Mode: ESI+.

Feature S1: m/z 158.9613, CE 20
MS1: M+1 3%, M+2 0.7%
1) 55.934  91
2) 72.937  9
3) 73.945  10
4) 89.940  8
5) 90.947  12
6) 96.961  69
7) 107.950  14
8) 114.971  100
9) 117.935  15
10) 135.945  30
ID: Reads as inorganic or metal-containing ion. (p = 0.80). Elutes at 0.1 min.

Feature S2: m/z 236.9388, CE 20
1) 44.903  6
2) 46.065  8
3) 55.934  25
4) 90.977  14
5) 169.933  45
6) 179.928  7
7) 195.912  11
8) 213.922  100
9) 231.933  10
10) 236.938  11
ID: Reads as inorganic or metal-containing ion. (p = 0.80). Elutes at 0.1 min.

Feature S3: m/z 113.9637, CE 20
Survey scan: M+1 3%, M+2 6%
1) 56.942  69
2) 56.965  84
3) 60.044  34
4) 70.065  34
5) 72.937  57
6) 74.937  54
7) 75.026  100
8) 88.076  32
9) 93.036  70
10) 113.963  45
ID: No annotation. Elutes at 0.1 min.

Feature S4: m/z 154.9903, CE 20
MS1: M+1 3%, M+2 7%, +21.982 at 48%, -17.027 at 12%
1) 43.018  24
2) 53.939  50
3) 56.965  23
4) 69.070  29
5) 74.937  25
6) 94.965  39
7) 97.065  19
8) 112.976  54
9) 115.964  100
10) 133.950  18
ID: Reads as inorganic or metal-containing ion. This scan alone may not settle the call. (p = 0.78). Elutes at 0.1 min.

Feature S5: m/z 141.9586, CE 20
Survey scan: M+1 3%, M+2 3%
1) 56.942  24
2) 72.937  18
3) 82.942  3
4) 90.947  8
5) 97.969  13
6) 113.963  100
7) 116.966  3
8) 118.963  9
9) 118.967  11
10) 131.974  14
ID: Reads as inorganic or metal-containing ion. (p = 0.80). Elutes at 0.1 min.

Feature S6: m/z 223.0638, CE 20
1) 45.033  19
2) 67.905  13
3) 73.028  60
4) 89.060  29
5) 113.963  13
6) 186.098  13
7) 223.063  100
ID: Reads as metal adduct ion. This scan alone may not settle the call. (p = 0.90). Elutes at 0.1 min.

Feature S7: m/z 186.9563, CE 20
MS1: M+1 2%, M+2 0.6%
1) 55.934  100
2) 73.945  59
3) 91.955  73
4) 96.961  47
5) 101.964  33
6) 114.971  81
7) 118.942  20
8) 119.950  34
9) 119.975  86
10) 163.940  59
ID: Reads as inorganic or metal-containing ion. (p = 0.80). Elutes at 0.1 min.

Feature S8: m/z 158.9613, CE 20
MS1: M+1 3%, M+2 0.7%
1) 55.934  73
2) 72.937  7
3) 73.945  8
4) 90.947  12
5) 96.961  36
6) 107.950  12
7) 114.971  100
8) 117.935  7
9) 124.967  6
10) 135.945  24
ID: Reads as inorganic or metal-containing ion. (p = 0.80). Elutes at 0.2 min.

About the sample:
Organism or sample type: Homo sapiens
Mass spectrometer: Thermo Orbitrap Fusion Lumos Tribrid
Study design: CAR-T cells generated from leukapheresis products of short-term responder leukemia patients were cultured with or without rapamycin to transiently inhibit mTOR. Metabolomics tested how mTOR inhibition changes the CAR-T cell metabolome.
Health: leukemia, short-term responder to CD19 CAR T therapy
Material: CAR-T cells
Method: reversed-phase positive mode
Treatment: rapamycin (mTOR inhibitor)
Run details: outcome: Short term responders
Dataset: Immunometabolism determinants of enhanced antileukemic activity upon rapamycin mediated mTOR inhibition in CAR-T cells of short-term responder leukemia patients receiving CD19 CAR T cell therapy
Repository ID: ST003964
